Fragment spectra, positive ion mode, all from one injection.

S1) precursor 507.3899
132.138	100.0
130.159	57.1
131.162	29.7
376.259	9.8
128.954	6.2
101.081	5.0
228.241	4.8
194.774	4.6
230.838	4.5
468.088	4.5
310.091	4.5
Fragments with one fitting formula: 132.138 C7H18NO+, 130.159 C8H20N+. No confident formula. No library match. Retention time: 7.7 min.

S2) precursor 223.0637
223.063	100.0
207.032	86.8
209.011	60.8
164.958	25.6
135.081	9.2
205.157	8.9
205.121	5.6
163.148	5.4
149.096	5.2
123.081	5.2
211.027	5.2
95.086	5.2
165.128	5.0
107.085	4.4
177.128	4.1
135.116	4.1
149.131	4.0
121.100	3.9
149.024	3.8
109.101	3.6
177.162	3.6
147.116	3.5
Fragments with one fitting formula: 135.081 C9H11O+, 107.085 C8H11+, 95.086 C7H11+. No confident formula. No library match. Retention time: 8.2 min.

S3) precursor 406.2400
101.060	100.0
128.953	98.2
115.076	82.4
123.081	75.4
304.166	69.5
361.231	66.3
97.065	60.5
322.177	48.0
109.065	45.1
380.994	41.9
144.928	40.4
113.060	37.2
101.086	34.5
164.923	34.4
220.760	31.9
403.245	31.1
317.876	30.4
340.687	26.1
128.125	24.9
Fragments with one fitting formula: 113.060 C6H9O2+, 109.065 C7H9O+, 97.065 C6H9O+. No confident formula. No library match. Retention time: 6.9 min.

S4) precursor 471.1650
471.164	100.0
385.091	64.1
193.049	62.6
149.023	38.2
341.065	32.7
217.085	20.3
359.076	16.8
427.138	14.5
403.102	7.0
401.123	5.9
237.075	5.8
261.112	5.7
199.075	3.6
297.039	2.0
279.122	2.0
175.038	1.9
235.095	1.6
Ion C25H27O9+, likely [M+H]+ of C25H26O9; structure open. Confidence 0.82. Retention time: 6.7 min.
Peak assignments: 149.023 C8H5O3+; 193.049 C10H9O4+; 199.075 C13H11O2+; 217.085 C13H13O3+; 237.075 C12H13O5+; 261.112 C15H17O4+; 341.065 C18H13O7+ loss of C7H14O2; 359.076 C18H15O8+ loss of C7H12O; 385.091 C20H17O8+ loss of C5H10O; 401.123 C21H21O8+ loss of C4H6O; 403.102 C20H19O9+ loss of C5H8; 427.138 C23H23O8+ loss of C2H4O; 471.164 C25H27O9+ (precursor)

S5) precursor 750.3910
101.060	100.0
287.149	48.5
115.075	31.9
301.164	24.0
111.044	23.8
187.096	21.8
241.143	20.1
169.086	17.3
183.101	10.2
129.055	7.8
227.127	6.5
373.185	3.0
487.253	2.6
Ion C35H60NO16+, likely [M+NH4]+ of C35H56O16; structure open. Confidence 0.86. Retention time: 8.9 min.
Peak assignments: 101.060 C5H9O2+; 111.044 C6H7O2+; 115.075 C6H11O2+; 129.055 C6H9O3+; 169.086 C9H13O3+; 183.101 C10H15O3+; 187.096 C9H15O4+; 227.127 C12H19O4+; 241.143 C13H21O4+; 287.149 C14H23O6+; 301.164 C15H25O6+

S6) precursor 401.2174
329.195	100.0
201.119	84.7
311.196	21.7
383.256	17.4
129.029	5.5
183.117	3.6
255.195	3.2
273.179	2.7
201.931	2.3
Composition C20H33O8+; not identified further. A better scan would help confirm this. Some main peaks are unassigned, so the spectrum may be mixed. Retention time: 7.2 min.

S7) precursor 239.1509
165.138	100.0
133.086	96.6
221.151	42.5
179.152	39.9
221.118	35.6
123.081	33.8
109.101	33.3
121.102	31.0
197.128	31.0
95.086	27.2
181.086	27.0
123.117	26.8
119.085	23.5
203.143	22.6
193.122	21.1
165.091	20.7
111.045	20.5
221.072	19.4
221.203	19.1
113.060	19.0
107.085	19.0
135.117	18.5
Fragments with one fitting formula: 165.138 C10H17N2+, 135.117 C10H15+, 123.117 C9H15+, 121.102 C9H13+, 119.085 C9H11+, 109.101 C8H13+, 107.085 C8H11+, 95.086 C7H11+. No confident formula. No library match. Retention time: 6.0 min.

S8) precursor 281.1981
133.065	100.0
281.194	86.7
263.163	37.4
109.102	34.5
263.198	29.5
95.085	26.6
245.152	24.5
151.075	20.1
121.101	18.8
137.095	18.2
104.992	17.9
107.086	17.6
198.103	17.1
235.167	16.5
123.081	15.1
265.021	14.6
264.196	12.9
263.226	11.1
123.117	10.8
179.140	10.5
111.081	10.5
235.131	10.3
Fragments with one fitting formula: 123.117 C9H15+, 121.101 C9H13+, 109.102 C8H13+, 107.086 C8H11+, 95.085 C7H11+. No confident formula. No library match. Retention time: 6.0 min.

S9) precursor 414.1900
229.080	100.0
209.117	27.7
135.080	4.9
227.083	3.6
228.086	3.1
Tentative composition C23H28NO6+. Some main peaks are unassigned, so the spectrum may be mixed. Retention time: 6.4 min.

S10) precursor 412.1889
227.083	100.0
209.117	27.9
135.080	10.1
Likely CC(C)(c1ccc(OCC(O)CO)cc1)c1ccc(OCC(O)CCl)cc1 (C21H27ClO5, [M+NH4]+). Class: Benzene and substituted derivatives. Confidence 0.80. Retention time: 6.2 min.
Candidates for C21H27ClO5 [M+NH4]+, with the chance of each: 80% CC(C)(c1ccc(OCC(O)CO)cc1)c1ccc(OCC(O)CCl)cc1; 20% other
Peak assignments: 135.080 C9H11O+; 209.117 C12H17O3+; 227.083 C12H16ClO2+ loss of C9H15NO3

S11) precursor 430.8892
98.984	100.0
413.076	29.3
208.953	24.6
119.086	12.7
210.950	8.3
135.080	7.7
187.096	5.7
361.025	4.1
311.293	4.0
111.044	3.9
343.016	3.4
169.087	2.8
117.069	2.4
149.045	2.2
Likely inorganic or metal-containing ion. Confidence 0.80. Retention time: 6.1 min.

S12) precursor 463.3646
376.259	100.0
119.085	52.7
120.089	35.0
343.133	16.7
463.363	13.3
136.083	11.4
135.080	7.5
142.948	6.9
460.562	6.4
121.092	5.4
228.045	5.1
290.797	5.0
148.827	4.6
Fragments with one fitting formula: 119.085 C9H11+. Formula candidates: C26H47N4O3+ (59% of fragment height). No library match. Retention time: 8.6 min.

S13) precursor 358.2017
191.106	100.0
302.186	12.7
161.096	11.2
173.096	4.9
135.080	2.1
Likely Bisphenol A diglycidyl ether, CC(C)(c1ccc(OCC2CO2)cc1)c1ccc(OCC2CO2)cc1 (C21H24O4, [M+NH4]+). Confidence 0.89. Retention time: 8.7 min.
Candidates for C21H24O4 [M+NH4]+, with the chance of each: 89% Bisphenol A diglycidyl ether, CC(C)(c1ccc(OCC2CO2)cc1)c1ccc(OCC2CO2)cc1; 11% other
Peak assignments: 161.096 C11H13O+ loss of C10H15NO3; 173.096 C12H13O+ loss of C9H15NO3; 191.106 C12H15O2+ loss of C9H13NO2; 302.186 C19H26O3+•

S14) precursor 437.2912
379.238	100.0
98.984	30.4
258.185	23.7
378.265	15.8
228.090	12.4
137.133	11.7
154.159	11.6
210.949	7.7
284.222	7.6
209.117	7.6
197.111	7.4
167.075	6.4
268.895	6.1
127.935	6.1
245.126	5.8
Fragments with one fitting formula: 154.159 C10H20N+, 137.133 C10H17+. No confident formula. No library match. Retention time: 8.0 min.

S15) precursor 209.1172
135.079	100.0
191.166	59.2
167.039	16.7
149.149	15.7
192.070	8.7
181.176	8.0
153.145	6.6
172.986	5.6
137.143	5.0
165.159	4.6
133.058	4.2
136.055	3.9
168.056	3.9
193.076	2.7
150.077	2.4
Tentative composition C12H17O3+. Some main peaks are unassigned, so the spectrum may be mixed. Retention time: 6.8 min.

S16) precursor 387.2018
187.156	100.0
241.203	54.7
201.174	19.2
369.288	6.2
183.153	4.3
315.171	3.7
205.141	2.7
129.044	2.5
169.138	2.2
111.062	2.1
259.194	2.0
Composition C19H31O8+; not identified further. A better scan would help confirm this. Some main peaks are unassigned, so the spectrum may be mixed. Retention time: 7.4 min.

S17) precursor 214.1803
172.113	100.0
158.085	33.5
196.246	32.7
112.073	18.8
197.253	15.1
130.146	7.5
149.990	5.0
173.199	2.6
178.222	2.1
Tentative composition C12H24NO2+. Some main peaks are unassigned, so the spectrum may be mixed. Retention time: 6.0 min.

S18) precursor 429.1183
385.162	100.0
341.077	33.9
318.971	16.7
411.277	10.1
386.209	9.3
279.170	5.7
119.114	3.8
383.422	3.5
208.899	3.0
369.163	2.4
Composition C22H21O9+; not identified further. A better scan would help confirm this. Retention time: 7.2 min.

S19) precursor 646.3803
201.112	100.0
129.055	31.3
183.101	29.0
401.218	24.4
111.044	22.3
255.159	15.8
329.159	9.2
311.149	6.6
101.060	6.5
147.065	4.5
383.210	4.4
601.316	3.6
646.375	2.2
Tentative composition C32H56NO12+. Confidence 0.65. Retention time: 8.9 min.
Candidates for C32H52O12 [M+NH4]+, with the chance of each: 10% O=C1CCCCCCC(=O)OCCCCOC(=O)CCCCC(=O)OCCCCOC(=O)CCCCC(=O)OCCCCO1 (in silico); 90% other
Peak assignments: 101.060 C5H9O2+; 111.044 C6H7O2+; 129.055 C6H9O3+; 147.065 C6H11O4+; 183.101 C10H15O3+; 201.112 C10H17O4+; 255.159 C14H23O4+; 311.149 C16H23O6+; 329.159 C16H25O7+; 401.218 C20H33O8+; 646.375 C32H56NO12+ (precursor)

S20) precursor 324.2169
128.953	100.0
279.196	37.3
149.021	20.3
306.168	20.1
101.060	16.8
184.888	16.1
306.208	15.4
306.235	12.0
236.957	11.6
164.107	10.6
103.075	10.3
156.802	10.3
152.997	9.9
Tentative composition C18H30NO4+. The call may need more than this one scan. Retention time: 6.9 min.

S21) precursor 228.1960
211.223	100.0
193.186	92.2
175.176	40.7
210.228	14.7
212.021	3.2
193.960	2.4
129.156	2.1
Composition C13H26NO2+; not identified further. A better scan would help confirm this. Some main peaks are unassigned, so the spectrum may be mixed. Retention time: 6.8 min.

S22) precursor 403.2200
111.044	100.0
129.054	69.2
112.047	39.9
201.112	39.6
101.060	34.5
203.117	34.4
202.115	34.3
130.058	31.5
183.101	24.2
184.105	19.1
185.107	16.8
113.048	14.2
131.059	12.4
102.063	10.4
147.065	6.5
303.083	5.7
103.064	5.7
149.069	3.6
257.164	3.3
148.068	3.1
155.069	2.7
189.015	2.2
Probably not a sample metabolite as such: magnesium adduct ion, MgC16H35N4O4S+. Confidence 0.52. Retention time: 7.3 min.

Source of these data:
Organism or sample type: Mus musculus; MERS coronavirus
MS platform: LTQ Orbitrap Velos
Study design: Lipidomics of lungs from hDPP4 transgenic mice infected with mouse-adapted icMERS-CoV at two doses, compared with mock-infected controls, sampled on days 2, 4 and 7. The study is part of a multi-omics compendium of host responses to viral infection.
Time: day 7
Method: lipidomics LC-MS/MS positive mode, LTQ Orbitrap Velos, HSS T3
Treatment: icMERS-CoV MA1 infection, 5x10^4 pfu
Strain: C57BL/6J-hDPP4
Material: lung
Dose: 5x10^4 pfu
Data set: Mouse lung lipidome response to an icMERS coronavirus MM001
Keywords: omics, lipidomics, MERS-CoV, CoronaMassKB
